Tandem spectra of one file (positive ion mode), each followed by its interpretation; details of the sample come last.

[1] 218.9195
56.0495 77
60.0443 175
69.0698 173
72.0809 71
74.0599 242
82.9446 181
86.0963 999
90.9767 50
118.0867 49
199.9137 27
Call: Not annotated. The spectrum may be mixed. Observed at 8.5 min. Energy setting: 50.

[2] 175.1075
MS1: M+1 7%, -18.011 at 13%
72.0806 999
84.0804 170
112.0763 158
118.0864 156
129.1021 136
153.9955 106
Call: Tentatively Gly-Val, CC(C)C(NC(=O)CN)C(=O)O or a related isomer (C7H14N2O3, [M+H]+). Likely class: Carboxylic acids and derivatives. (p = 0.56). Observed at 8.5 min. Energy setting: 50.
Peak formulas, by exact mass: 72.0806 = C4H10N+; 84.0804 = C5H10N+ (C2H5NO3 lost); 112.0763 = C6H10NO+ (CH5NO2 lost); 118.0864 = C5H12NO2+ (C2H3NO lost); 129.1021 = C6H13N2O+ (CH2O2 lost)
Ranked candidates for C7H14N2O3 [M+H]+: 56% Gly-Val, CC(C)C(NC(=O)CN)C(=O)O; 4% Glycylnorvaline, CCCC(NC(=O)CN)C(=O)O; 40% not listed

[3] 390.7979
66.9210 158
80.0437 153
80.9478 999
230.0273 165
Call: Likely inorganic or metal-containing ion. (p = 0.65). Observed at 8.5 min. Energy setting: 50.

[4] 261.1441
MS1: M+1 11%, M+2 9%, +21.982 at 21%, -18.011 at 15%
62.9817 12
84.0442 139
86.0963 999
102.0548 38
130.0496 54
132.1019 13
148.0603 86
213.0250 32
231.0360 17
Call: [M+H]+ of C11H20N2O5; probably Leu-Glu, CC(C)CC(N)C(=O)NC(CCC(=O)O)C(=O)O or a near isomer. Likely class: Carboxylic acids and derivatives. (p = 0.88). Observed at 8.5 min. Energy setting: 50.
Peak formulas, by exact mass: 84.0442 = C4H6NO+; 86.0963 = C5H12N+; 130.0496 = C5H8NO3+; 148.0603 = C5H10NO4+
Ranked candidates for C11H20N2O5 [M+H]+: 88% Leu-Glu, CC(C)CC(N)C(=O)NC(CCC(=O)O)C(=O)O; 12% not listed

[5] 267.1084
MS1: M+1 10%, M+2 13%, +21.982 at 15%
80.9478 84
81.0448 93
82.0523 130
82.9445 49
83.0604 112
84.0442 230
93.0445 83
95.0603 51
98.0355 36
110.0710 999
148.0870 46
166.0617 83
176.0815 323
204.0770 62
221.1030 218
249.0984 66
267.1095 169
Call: Tentatively O=C1CCC(C(=O)NC(Cc2cnc[nH]2)C(=O)O)N1 or a related isomer (C11H14N4O4, [M+H]+). Likely class: Carboxylic acids and derivatives. (p = 0.52). Observed at 8.5 min. Energy setting: 50.
Peak formulas, by exact mass: 81.0448 = C4H5N2+; 83.0604 = C4H7N2+; 84.0442 = C4H6NO+; 93.0445 = C5H5N2+; 95.0603 = C5H7N2+; 110.0710 = C5H8N3+; 148.0870 = C8H10N3+; 166.0617 = C7H8N3O2+; 176.0815 = C9H10N3O+ (C2H5NO3 lost); 204.0770 = C10H10N3O2+ (CH5NO2 lost); 221.1030 = C10H13N4O2+ (CH2O2 lost); 249.0984 = C11H13N4O3+ (H2O lost); 267.1095 = C11H15N4O4+ precursor
Ranked candidates for C11H14N4O4 [M+H]+: 36% O=C1CCC(C(=O)NC(Cc2cnc[nH]2)C(=O)O)N1; 64% not listed

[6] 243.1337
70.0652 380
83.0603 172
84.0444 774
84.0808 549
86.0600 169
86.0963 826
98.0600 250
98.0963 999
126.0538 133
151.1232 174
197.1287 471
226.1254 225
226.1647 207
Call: Likely formula C11H18N2O4 ([M+H]+, ion C11H19N2O4+). A better scan would help confirm this. (p = 0.75) The spectrum may be mixed. Observed at 8.5 min. Energy setting: 50.
Peak formulas, by exact mass: 70.0652 = C4H8N+; 83.0603 = C4H7N2+; 84.0444 = C4H6NO+; 84.0808 = C5H10N+; 86.0600 = C4H8NO+; 86.0963 = C5H12N+; 98.0600 = C5H8NO+; 98.0963 = C6H12N+; 126.0538 = C6H8NO2+; 151.1232 = C9H15N2+ (C2H4O4 lost); 197.1287 = C10H17N2O2+ (CH2O2 lost)

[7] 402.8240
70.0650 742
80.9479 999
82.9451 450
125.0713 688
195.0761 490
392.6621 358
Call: Likely inorganic or metal-containing ion. A better scan would help confirm this. (p = 0.78). Observed at 8.5 min. Energy setting: 50.

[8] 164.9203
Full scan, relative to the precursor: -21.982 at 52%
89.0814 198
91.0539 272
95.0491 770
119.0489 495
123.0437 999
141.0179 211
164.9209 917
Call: Unassigned. Observed at 8.5 min. Energy setting: 50.

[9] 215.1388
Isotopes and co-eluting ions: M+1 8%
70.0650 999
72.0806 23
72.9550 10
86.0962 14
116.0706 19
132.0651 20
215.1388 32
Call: [M+H]+ of C10H18N2O3; probably H-Pro-Val-OH, CC(C)C(NC(=O)C1CCCN1)C(=O)O or a near isomer. Likely class: Carboxylic acids and derivatives. (p = 0.78). Observed at 8.5 min. Energy setting: 50.
Peak formulas, by exact mass: 70.0650 = C4H8N+; 215.1388 = C10H19N2O3+ precursor
Ranked candidates for C10H18N2O3 [M+H]+: 78% H-Pro-Val-OH, CC(C)C(NC(=O)C1CCCN1)C(=O)O; 22% not listed

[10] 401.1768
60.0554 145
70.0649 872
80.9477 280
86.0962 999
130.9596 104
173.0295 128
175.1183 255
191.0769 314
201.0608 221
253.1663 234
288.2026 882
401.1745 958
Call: Low-mass fragments fit 86.0962 C5H12N+, 70.0649 C4H8N+. Often a marker: 86.0962 (leucine or isoleucine immonium), 70.0649 (proline immonium); isomers are possible. The spectrum may be mixed. Observed at 8.5 min. Energy setting: 50.

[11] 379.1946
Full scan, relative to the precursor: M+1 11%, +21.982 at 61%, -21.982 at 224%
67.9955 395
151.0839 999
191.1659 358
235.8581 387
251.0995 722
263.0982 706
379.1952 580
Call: Likely formula C16H28N4O5 ([M+Na]+, ion C16H28N4NaO5+). A better scan would help confirm this. (p = 0.79). Observed at 8.5 min. Energy setting: 50.
Peak formulas, by exact mass: 151.0839 = C6H12N2NaO+; 191.1659 = C13H21N+•; 251.0995 = C10H16N2NaO4+; 379.1952 = C16H28N4NaO5+ precursor
Ranked candidates for C16H28N4O5 [M+Na]+: 19% PyroGlu-Val-Lys, CC(C)C(NC(=O)C1CCC(=O)N1)C(=O)NC(CCCCN)C(=O)O; 3% CC(C)C1NC(=O)C(CCC(=O)NC(CCCCN)C(=O)O)NC1=O (in silico); 78% not listed

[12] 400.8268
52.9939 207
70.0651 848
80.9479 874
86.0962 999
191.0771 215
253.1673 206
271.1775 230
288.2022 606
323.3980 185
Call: Likely inorganic or metal-containing ion. A better scan would help confirm this. (p = 0.78) The spectrum may be mixed. Observed at 8.5 min. Energy setting: 50.

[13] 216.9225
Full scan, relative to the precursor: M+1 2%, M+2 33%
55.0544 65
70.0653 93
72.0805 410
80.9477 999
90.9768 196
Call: Probably not a sample metabolite as such: salt cluster ion, C2O2ClF3Na3+. (p = 0.96). Observed at 8.5 min. Energy setting: 50.

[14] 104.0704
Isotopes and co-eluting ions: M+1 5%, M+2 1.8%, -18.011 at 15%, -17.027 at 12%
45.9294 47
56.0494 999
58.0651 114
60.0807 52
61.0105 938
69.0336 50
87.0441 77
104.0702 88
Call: Likely formula C4H9NO2 ([M+H]+, ion C4H10NO2+). (p = 0.86). Observed at 8.5 min. Energy setting: 50.
Peak formulas, by exact mass: 56.0494 = C3H6N+ (CH4O2 lost); 58.0651 = C3H8N+ (CH2O2 lost); 60.0807 = C3H10N+ (CO2 lost); 69.0336 = C4H5O+ (H2O + NH3 lost); 87.0441 = C4H7O2+ (NH3 lost); 104.0702 = C4H10NO2+ precursor
Ranked candidates for C4H9NO2 [M+H]+: 11% (3-aminooxetan-3-yl)methanol, NC1(CO)COC1; 89% not listed

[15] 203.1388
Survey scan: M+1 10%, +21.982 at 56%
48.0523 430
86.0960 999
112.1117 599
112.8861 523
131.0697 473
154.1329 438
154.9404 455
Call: Ion formula probably C9H19N2O3+. Likely class: Carboxylic acids and derivatives. (p = 0.88). Observed at 8.5 min. Energy setting: 50.
Peak formulas, by exact mass: 86.0960 = C5H12N+; 112.1117 = C7H14N+ (C2H5NO3 lost); 131.0697 = C6H11O3+ (C3H8N2 lost)
Ranked candidates for C9H18N2O3 [M+H]+: 11% Leu-ala, CC(C)CC(N)C(=O)NC(C)C(=O)O; 4% Ala-Ile, CCC(C)C(NC(=O)C(C)N)C(=O)O; 85% not listed

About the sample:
Species: Escherichia coli
Instrument: Thermo Orbitrap Exploris 240
Sample metadata: material: culture supernatant; dose: 4x MIC; strain: clinical isolate; time: 4 h
Data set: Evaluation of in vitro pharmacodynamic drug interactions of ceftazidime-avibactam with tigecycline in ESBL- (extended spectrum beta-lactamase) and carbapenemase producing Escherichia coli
